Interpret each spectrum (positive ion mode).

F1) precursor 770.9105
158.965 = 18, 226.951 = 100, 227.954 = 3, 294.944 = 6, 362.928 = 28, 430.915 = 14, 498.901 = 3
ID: Probably not a sample metabolite as such: salt cluster ion, C12H22O20P2Na8K+. (p = 0.59). Retention time: 14.2 min.

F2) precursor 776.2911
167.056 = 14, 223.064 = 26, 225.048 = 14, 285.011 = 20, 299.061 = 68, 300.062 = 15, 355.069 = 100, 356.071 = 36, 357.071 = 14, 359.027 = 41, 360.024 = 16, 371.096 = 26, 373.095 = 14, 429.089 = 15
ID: Likely siloxane background ion. (p = 0.95). Retention time: 12.7 min.

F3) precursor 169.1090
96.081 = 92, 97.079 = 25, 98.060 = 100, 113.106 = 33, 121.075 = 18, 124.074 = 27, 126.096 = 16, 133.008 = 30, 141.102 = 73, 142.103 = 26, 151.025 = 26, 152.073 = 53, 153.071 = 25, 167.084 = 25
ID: Ranked ion formulas (unconfirmed): C7H13N4O+ (51% of fragment height). Fragments with one fitting formula: 113.106 C6H13N2+. Retention time: 8.3 min.

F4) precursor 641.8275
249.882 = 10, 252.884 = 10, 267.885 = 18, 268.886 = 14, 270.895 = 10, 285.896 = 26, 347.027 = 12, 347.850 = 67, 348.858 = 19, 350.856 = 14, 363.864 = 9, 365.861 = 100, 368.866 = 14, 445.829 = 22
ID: Likely inorganic or metal-containing ion. (p = 0.80). Retention time: 5.3 min.

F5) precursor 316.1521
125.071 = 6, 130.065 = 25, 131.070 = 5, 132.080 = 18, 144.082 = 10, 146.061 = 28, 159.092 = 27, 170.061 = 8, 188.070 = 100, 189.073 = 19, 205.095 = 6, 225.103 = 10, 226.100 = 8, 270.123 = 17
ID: Ion formula probably C18H22NO4+. This scan alone may not settle the call. (p = 0.67). Retention time: 9.6 min.

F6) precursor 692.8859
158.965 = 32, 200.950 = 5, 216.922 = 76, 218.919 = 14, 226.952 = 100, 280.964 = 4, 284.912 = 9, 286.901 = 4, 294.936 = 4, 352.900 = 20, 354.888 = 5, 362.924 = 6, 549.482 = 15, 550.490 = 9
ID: Likely inorganic or metal-containing ion. (p = 0.80). Retention time: 20.3 min.

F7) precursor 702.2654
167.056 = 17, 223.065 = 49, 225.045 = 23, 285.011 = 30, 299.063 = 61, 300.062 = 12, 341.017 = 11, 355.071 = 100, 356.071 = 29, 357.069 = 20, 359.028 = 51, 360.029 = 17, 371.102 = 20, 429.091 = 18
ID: Likely siloxane background ion. This scan alone may not settle the call. (p = 0.92). Retention time: 12.9 min.

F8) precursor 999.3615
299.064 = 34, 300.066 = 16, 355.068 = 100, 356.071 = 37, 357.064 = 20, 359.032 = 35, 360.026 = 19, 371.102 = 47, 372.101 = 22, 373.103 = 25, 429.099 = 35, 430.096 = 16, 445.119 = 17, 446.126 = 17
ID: Likely siloxane background ion. (p = 0.95). Retention time: 13.5 min.

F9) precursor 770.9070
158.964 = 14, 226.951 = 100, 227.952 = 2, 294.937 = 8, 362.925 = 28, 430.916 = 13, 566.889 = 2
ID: Probably not a sample metabolite as such: salt cluster ion, C12H22O20P2Na8K+. (p = 0.59). Retention time: 20.2 min.

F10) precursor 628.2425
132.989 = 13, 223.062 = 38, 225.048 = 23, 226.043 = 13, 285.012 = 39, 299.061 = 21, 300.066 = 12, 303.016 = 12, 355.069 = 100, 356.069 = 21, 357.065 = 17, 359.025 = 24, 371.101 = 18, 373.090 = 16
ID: Likely siloxane background ion. (p = 0.95). Retention time: 12.4 min.

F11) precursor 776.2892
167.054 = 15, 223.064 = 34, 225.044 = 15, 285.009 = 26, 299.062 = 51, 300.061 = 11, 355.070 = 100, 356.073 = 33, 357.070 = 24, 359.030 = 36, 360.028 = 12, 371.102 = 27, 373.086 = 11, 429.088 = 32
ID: Likely siloxane background ion. (p = 0.95). Retention time: 13.4 min.

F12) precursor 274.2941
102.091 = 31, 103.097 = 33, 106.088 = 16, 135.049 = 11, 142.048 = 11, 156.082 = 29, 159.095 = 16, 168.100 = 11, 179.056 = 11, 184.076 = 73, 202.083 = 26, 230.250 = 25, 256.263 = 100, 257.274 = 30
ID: Fragments with one fitting formula: 103.097 C3H11N4+. Retention time: 18.4 min.

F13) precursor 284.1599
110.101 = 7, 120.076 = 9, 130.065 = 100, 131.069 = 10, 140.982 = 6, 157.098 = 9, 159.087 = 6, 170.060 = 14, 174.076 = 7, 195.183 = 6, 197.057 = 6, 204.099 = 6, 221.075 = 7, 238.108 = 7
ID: Ranked ion formulas (unconfirmed): C13H22N3O4+ (63% of fragment height). Retention time: 9.4 min.

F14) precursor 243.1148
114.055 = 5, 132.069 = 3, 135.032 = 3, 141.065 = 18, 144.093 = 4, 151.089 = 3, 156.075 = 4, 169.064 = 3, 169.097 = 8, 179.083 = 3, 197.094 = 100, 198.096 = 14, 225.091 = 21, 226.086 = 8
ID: Ranked ion formulas (unconfirmed): C14H15N2O2+ (71% of fragment height). Retention time: 6.5 min.

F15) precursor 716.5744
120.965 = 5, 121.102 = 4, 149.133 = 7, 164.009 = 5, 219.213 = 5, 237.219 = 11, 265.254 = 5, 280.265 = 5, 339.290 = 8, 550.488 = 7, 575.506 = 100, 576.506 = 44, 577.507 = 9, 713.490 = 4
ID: Ranked ion formulas (unconfirmed): C40H78NO9+ (86% of fragment height). Fragments with one fitting formula: 149.133 C11H17+. Retention time: 14.3 min.

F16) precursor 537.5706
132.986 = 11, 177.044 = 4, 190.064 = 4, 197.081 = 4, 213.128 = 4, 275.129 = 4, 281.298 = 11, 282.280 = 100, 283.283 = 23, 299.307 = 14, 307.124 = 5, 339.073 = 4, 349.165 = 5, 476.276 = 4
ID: Ranked ion formulas (unconfirmed): C35H73N2O+ (53% of fragment height). Retention time: 13.2 min.

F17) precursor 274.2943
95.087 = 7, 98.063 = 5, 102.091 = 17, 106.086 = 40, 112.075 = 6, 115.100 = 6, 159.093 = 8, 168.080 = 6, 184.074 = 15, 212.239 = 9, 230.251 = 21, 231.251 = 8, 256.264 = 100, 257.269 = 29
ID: Unassigned. Retention time: 9.5 min.

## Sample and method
Organism listed for the study: Colostethus panamansis
Acquired on: maXis
Setting: ventral skin
Extract: ethyl acetate
Medium: R2A broth
Study: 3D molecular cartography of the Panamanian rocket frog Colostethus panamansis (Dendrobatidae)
